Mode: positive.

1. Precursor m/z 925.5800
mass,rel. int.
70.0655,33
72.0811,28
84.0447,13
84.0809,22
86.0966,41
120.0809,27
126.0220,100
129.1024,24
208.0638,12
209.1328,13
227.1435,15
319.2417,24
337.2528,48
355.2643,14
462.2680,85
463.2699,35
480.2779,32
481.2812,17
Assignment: Fragments with one fitting formula: 120.0809 C8H10N+, 86.0966 C5H12N+, 84.0809 C5H10N+, 84.0447 C4H6NO+, 72.0811 C4H10N+, 70.0655 C4H8N+. Elutes at 293 s.

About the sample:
Species: Mus musculus
Instrument: Q Exactive
Sample: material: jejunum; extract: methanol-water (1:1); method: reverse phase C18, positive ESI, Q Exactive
Data set: ABX 3D Mouse Plates 1-16
